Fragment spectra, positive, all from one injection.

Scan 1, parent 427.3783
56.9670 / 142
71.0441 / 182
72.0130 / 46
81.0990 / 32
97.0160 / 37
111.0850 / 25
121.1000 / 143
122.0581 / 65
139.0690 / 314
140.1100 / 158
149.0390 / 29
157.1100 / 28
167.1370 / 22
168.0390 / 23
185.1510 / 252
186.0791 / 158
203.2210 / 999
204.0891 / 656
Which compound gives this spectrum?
Composition C26H51O4+; not identified further. A better scan would help confirm this. Much of the strong signal is not assigned to this ion. Elutes at 3367 s.

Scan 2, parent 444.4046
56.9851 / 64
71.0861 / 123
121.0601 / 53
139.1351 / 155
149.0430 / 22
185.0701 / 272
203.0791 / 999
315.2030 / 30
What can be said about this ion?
Ion formula probably C26H54NO4+. A better scan would help confirm this. Much of the strong signal is not assigned to this ion. Elutes at 3368 s.

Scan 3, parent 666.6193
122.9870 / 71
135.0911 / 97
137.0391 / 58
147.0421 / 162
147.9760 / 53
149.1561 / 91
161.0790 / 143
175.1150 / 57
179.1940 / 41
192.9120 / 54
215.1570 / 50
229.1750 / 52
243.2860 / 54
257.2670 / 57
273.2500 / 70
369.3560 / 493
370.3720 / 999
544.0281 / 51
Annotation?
Composition C45H80NO2+; not identified further. A better scan would help confirm this. Much of the strong signal is not assigned to this ion. Elutes at 3366 s.

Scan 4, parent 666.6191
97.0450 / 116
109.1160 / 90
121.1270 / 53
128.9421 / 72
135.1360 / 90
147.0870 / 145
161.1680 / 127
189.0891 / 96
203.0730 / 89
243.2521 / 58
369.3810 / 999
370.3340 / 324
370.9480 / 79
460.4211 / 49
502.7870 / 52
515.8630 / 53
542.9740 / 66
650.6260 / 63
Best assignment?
Ion formula probably C45H80NO2+. A better scan would help confirm this. Much of the strong signal is not assigned to this ion. Elutes at 3367 s.

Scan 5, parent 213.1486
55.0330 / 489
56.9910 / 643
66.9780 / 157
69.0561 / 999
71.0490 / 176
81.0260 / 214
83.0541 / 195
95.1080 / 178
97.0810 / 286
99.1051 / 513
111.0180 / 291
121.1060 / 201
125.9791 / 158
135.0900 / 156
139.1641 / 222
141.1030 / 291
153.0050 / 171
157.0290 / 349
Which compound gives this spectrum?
Ion formula probably C12H21O3+. The call may need more than this one scan. Much of the strong signal is not assigned to this ion. Elutes at 3366 s.

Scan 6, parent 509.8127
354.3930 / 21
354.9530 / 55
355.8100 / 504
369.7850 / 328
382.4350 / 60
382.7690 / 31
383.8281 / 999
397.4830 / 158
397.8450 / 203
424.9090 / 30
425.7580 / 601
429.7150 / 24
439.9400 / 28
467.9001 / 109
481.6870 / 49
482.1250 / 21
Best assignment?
Reads as inorganic or metal-containing ion. Elutes at 3368 s.

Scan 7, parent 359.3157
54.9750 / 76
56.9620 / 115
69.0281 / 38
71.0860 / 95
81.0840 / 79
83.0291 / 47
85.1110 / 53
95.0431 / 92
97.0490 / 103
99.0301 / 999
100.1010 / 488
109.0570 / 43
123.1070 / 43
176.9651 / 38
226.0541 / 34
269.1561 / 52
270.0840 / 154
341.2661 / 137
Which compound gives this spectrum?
Composition C21H43O4+; not identified further. A better scan would help confirm this. Much of the strong signal is not assigned to this ion. Elutes at 3366 s.

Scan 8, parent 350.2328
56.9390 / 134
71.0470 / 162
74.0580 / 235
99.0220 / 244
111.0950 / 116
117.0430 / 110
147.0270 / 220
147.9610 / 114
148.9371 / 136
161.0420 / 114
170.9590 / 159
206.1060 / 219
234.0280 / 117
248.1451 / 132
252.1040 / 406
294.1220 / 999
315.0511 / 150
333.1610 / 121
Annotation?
Ion formula probably C20H32NO4+. Much of the strong signal is not assigned to this ion. Elutes at 3366 s.

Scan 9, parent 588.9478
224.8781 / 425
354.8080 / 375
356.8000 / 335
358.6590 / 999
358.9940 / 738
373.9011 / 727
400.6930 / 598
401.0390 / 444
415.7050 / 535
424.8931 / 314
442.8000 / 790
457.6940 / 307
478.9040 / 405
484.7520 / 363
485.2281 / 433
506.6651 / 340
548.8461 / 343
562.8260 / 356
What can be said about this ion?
Reads as inorganic or metal-containing ion. Elutes at 3368 s.

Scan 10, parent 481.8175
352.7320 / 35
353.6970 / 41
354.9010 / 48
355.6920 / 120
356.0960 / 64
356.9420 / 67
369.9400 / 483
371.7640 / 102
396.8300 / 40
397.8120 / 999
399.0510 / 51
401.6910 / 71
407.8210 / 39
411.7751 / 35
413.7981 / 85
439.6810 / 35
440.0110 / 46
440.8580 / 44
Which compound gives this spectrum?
Reads as inorganic or metal-containing ion. Elutes at 3367 s.

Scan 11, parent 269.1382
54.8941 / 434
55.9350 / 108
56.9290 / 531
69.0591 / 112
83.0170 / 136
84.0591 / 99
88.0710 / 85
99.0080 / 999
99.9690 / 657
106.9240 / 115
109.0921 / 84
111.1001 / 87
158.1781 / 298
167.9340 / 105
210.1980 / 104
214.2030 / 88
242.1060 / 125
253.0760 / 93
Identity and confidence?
Ion formula probably C14H21O5+. Much of the strong signal is not assigned to this ion. Elutes at 3367 s.

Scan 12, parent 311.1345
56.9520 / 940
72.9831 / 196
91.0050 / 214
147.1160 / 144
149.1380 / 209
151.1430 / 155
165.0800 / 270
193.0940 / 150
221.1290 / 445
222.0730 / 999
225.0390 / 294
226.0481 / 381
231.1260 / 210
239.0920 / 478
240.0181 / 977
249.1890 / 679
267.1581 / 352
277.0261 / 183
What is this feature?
Reads as siloxane background ion. A better scan would help confirm this. Elutes at 3367 s.

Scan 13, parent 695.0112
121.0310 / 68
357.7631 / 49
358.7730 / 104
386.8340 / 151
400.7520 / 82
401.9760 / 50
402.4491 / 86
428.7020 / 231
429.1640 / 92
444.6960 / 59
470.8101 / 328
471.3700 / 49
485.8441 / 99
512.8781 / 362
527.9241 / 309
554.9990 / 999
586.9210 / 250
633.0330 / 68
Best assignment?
Reads as inorganic or metal-containing ion. Elutes at 3367 s.

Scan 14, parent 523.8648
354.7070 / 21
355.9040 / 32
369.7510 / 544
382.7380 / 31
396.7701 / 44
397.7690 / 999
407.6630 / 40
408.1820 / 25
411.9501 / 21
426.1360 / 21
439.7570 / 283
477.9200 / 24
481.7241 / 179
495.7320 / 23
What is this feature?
Reads as inorganic or metal-containing ion. Elutes at 3367 s.

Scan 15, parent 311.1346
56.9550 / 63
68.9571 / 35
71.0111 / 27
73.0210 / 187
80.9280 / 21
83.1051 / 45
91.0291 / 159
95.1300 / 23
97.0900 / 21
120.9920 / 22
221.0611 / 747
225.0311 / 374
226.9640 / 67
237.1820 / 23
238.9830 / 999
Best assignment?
Reads as siloxane background ion. A better scan would help confirm this. Elutes at 3366 s.

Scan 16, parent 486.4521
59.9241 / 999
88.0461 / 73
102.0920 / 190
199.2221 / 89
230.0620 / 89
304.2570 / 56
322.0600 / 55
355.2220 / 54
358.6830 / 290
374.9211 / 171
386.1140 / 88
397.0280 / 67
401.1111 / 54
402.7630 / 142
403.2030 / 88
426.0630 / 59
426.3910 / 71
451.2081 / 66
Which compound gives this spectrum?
Ion formula probably C29H60NO4+. Much of the strong signal is not assigned to this ion. Elutes at 3366 s.

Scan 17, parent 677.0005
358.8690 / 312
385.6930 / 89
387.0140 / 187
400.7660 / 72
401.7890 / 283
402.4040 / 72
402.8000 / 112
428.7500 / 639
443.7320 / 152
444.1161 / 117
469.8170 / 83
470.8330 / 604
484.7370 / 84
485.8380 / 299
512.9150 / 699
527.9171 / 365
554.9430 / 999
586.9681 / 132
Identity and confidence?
Reads as inorganic or metal-containing ion. Elutes at 3367 s.

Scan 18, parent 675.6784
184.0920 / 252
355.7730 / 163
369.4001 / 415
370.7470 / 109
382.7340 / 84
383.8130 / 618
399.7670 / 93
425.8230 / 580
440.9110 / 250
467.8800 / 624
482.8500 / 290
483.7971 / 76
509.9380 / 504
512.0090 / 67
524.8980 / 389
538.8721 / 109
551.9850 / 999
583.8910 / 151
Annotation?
Reads as inorganic or metal-containing ion. Elutes at 3366 s.

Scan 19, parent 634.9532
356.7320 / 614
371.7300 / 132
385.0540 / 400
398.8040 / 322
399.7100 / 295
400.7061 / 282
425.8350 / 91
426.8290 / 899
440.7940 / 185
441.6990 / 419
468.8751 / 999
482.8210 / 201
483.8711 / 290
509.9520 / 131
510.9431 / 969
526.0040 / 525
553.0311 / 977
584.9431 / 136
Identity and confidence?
Reads as inorganic or metal-containing ion. Elutes at 3368 s.

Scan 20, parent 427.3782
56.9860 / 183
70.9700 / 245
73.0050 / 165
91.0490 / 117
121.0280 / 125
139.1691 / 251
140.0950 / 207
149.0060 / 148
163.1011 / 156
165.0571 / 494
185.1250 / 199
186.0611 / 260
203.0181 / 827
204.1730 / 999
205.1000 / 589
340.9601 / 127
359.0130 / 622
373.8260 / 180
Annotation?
Ion formula probably C26H51O4+. This ion alone may not settle the call. Much of the strong signal is not assigned to this ion. Elutes at 3368 s.

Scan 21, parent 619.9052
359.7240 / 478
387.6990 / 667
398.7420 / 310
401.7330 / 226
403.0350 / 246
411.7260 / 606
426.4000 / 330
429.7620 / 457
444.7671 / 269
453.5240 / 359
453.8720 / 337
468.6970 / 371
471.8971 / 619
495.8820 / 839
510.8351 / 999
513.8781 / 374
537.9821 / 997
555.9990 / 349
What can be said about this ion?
Reads as inorganic or metal-containing ion. Elutes at 3367 s.

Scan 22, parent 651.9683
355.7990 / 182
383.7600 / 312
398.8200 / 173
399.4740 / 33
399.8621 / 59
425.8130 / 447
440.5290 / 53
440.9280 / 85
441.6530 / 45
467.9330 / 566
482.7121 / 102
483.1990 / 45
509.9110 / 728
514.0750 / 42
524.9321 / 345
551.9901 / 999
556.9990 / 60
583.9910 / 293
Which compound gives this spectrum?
Reads as inorganic or metal-containing ion. Elutes at 3367 s.

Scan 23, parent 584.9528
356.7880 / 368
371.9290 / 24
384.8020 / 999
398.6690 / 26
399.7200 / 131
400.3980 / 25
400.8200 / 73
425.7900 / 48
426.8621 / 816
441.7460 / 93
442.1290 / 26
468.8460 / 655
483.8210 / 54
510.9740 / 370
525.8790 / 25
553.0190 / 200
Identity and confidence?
Reads as inorganic or metal-containing ion. Elutes at 3367 s.

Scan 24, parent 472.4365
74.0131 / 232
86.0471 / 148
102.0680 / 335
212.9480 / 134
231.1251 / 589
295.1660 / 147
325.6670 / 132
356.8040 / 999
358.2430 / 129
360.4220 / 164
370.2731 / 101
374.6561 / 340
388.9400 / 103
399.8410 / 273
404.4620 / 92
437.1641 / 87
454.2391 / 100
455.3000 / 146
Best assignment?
Ion formula probably C28H58NO4+. Much of the strong signal is not assigned to this ion. Elutes at 3366 s.

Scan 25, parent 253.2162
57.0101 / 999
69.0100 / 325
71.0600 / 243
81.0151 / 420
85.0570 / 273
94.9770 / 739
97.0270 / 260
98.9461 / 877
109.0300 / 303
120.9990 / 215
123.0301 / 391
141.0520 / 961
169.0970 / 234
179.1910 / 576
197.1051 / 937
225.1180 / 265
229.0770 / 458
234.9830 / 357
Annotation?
No annotation. Elutes at 3366 s.

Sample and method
Species: Homo sapiens
MS platform: Orbitrap Eclipse
Material: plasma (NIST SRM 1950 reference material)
Method: MS/MS in quadrupole linear ion trap
Title: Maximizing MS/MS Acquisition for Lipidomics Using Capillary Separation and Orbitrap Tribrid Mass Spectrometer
